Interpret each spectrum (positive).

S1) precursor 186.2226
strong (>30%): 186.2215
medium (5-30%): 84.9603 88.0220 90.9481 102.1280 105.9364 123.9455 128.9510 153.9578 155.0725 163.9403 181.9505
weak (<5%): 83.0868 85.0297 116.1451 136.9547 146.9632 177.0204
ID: Ion formula probably C12H28N+. Possibly formed in the source. RT 4.8 min.

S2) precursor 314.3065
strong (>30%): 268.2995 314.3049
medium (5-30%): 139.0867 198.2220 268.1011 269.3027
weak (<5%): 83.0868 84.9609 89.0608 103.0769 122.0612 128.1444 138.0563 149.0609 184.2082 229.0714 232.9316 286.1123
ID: Ion formula probably C19H40NO2+. A better scan would help confirm this. RT 5.2 min.
Annotated peaks: 314.3049: precursor; 268.2995: C18H38N+ loss of CH2O2; 198.2220: C13H28N+; 184.2082: C12H26N+; 128.1444: C8H18N+; 103.0769: C5H11O2+; 83.0868: C6H11+
Ranked candidates for C19H39NO2 [M+H]+: CCCCCCCCCCCC(NCCCCCC)C(=O)O (in silico): 0.10; none of these: 0.90

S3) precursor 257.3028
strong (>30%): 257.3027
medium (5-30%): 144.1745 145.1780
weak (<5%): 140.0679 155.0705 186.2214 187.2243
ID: Composition C17H38N+; not identified further. What was isolated is the M+1 isotope of that ion. RT 5.2 min.

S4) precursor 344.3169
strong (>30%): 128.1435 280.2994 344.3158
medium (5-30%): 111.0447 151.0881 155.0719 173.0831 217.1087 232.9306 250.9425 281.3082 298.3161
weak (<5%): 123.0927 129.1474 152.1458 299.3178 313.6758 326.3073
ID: [M+H]+ of C20H41NO3; a weak lead is CCCCCCCCCCCCCCCCNC(C(=O)O)C(C)O or something close to it. RT 5.1 min.
Annotated peaks: 344.3158: precursor; 326.3073: C20H40NO2+ loss of H2O; 280.2994: C19H38N+ loss of CH2O2 + H2O; 128.1435: C8H18N+; 111.0447: C6H7O2+
Ranked candidates for C20H41NO3 [M+H]+: CCCCCCCCCCCCCCCCNC(C(=O)O)C(C)O: 0.60; CCCCCCCCCCCCCCCCCNC(CO)C(=O)O: 0.18; none of these: 0.22

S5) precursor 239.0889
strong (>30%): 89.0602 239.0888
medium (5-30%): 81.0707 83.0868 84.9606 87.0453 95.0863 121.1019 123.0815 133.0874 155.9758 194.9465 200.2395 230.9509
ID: Tentatively Lactone G (AA-DEG), O=C1CCCCC(=O)OCCOCCO1 (C10H16O5, [M+Na]+). This ion alone may not settle the call. RT 5.3 min.
Annotated peaks: 239.0888: precursor; 133.0874: C6H13O3+; 123.0815: C8H11O+; 121.1019: C9H13+; 95.0863: C7H11+; 89.0602: C4H9O2+; 87.0453: C4H7O2+; 83.0868: C6H11+; 81.0707: C6H9+

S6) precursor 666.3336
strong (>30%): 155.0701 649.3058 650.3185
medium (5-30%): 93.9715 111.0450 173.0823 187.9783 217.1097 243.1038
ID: Ion formula probably C30H52NO15+. A better scan would help confirm this. RT 4.9 min.
Annotated peaks: 649.3058: C30H49O15+ loss of NH3; 243.1038: C15H15O3+; 217.1097: C10H17O5+; 173.0823: C8H13O4+; 155.0701: C8H11O3+; 111.0450: C6H7O2+
Ranked candidates for C30H48O15 [M+NH4]+: O=C1CCCCC(=O)OCCOCCOC(=O)CCCCC(=O)OCCOCCOC(=O)CCCCC(=O)OCCOCCO1 (in silico): 0.13; none of these: 0.87

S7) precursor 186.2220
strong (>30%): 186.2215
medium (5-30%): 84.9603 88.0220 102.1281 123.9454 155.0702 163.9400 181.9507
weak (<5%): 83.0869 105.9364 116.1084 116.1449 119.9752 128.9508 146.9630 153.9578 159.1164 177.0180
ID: Ion formula probably C12H28N+. Possibly formed in the source. RT 5.4 min.

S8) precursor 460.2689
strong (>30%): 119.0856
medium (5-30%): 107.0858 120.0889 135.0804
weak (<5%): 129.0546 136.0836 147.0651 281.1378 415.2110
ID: Ion formula probably C26H38NO6+. A better scan would help confirm this. RT 5.3 min.
Annotated peaks: 415.2110: C24H31O6+ loss of C2H7N; 135.0804: C9H11O+; 119.0856: C9H11+; 107.0858: C8H11+

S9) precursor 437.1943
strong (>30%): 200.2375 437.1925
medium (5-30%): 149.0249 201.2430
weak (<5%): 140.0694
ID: Ion formula probably C24H30NaO6+. A better scan would help confirm this. RT 5.1 min.

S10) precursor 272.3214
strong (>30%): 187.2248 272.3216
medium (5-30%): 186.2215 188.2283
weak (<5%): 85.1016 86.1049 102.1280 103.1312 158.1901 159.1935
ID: No annotation. RT 5.4 min.

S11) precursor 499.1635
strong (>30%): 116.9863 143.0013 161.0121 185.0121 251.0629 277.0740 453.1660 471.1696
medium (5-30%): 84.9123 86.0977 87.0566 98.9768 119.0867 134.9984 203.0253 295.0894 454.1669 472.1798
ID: Precursor loses CO to 471.1696. Low-mass fragments fit 119.0867 C9H11+, 87.0566 C3H7N2O+, 86.0977 C5H12N+. Possible markers: 86.0977 (leucine or isoleucine immonium). RT 5.3 min.

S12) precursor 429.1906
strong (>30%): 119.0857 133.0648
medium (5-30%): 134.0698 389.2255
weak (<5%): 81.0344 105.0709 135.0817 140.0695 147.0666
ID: Ion formula probably C24H29O7+. RT 4.8 min.
Annotated peaks: 133.0648: C9H9O+; 119.0857: C9H11+

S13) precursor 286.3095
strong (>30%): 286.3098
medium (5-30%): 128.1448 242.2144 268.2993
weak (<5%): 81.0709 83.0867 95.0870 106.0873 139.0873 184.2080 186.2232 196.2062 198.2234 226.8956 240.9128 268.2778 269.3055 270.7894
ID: Precursor loses H2O to 268.2993. Low-mass fragments fit 128.1448 C8H18N+, 83.0867 C6H11+, 81.0709 C6H9+. RT 5.1 min.

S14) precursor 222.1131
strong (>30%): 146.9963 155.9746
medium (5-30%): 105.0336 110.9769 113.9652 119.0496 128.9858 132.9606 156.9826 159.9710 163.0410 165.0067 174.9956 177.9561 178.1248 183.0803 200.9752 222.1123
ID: Ion formula probably C12H16NO3+. Some main peaks are unassigned, so the spectrum may be mixed. RT 5.3 min.

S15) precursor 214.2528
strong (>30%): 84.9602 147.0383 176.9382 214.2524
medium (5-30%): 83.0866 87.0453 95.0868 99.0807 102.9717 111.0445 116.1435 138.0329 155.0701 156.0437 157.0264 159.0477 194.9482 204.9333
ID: Ion formula probably C14H32N+. Some main peaks are unassigned, so the spectrum may be mixed. RT 5.2 min.

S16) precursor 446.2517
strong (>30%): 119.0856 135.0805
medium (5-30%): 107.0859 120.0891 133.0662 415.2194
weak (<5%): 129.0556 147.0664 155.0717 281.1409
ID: Likely formula C25H32O6 ([M+NH4]+, ion C25H36NO6+). RT 5.4 min.
Annotated peaks: 281.1409: C15H21O5+; 135.0805: C9H11O+; 133.0662: C9H9O+; 119.0856: C9H11+; 107.0859: C8H11+
Ranked candidates for C25H32O6 [M+NH4]+: Cc1ccc(C2OC(C(O)CO)C3OC(c4ccc(C)c(C)c4)OC(C)C3O2)cc1C: 0.13; Cc1ccc(C2OC3COC(c4ccc(C(C)C)cc4)OC3C(C(O)CO)O2)cc1C: 0.09; Cc1ccc(C2OCC3OC(c4ccc(C(C)C)cc4)OC(C(O)CO)C3O2)cc1C: 0.05; none of these: 0.73

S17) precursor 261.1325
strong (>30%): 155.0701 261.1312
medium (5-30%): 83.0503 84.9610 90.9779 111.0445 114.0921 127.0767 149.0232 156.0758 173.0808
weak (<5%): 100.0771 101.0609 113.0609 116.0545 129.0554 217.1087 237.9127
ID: Likely magnesium adduct ion: MgC12H19N3O2+. RT 5.2 min.

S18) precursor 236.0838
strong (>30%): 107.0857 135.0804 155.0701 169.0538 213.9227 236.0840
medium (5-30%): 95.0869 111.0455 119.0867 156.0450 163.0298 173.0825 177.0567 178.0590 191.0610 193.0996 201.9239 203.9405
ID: Low-mass fragments fit 119.0867 C9H11+, 95.0869 C7H11+. Ranked ion formulas (unconfirmed): C12H15NO2P+ 0.68. Top candidate: [M+H]+ of C12H14NO2P. RT 5.3 min.

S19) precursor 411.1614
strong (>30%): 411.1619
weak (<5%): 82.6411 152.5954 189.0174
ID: Ion formula probably C18H28NaO9+. This ion alone may not settle the call. RT 5.4 min.

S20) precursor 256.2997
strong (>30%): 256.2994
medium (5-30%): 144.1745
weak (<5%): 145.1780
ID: Composition C17H38N+; not identified further. RT 5.1 min.
Annotated peaks: 256.2994: precursor; 144.1745: C9H22N+

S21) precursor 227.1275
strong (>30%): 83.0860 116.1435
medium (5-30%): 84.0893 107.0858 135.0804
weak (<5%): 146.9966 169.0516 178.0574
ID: Tentatively 1,6-Bis(acryloyloxy)hexane, C=CC(=O)OCCCCCCOC(=O)C=C (C12H18O4, [M+H]+). RT 5.4 min.
Annotated peaks: 169.0516: C8H9O4+ loss of C4H10; 135.0804: C9H11O+ loss of C3H8O3; 107.0858: C8H11+; 83.0860: C6H11+
Ranked candidates for C12H18O4 [M+H]+: 1,6-Bis(acryloyloxy)hexane, C=CC(=O)OCCCCCCOC(=O)C=C: 0.60; none of these: 0.40

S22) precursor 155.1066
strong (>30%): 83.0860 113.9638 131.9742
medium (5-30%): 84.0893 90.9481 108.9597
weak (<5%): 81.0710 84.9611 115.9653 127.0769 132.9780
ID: Composition C9H15O2+; not identified further. Some main peaks are unassigned, so the spectrum may be mixed. RT 5.3 min.

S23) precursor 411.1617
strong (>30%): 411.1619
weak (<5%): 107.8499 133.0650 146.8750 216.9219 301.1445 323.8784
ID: Tentatively 1,4,7,14,17-pentaoxacyclotricosane-8,13,18,23-tetrone, O=C1CCCCC(=O)OCCOC(=O)CCCCC(=O)OCCOCCO1 (C18H28O9, [M+Na]+). This ion alone may not settle the call. RT 5.5 min.
Annotated peaks: 411.1619: precursor; 301.1445: C16H22NaO4+; 133.0650: C9H9O+

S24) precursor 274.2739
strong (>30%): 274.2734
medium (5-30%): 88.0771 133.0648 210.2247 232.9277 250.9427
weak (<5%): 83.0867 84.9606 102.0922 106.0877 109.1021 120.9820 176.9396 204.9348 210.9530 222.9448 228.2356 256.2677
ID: Composition C16H36NO2+; not identified further. A better scan would help confirm this. RT 5.0 min.

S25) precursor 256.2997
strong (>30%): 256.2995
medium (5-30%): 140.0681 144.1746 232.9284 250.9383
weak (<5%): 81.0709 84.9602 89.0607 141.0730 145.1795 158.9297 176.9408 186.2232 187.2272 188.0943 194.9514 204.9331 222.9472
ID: Composition C17H38N+; not identified further. A better scan would help confirm this. RT 4.9 min.

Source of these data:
Source: Homo sapiens
Mass spectrometer: Q Exactive
Study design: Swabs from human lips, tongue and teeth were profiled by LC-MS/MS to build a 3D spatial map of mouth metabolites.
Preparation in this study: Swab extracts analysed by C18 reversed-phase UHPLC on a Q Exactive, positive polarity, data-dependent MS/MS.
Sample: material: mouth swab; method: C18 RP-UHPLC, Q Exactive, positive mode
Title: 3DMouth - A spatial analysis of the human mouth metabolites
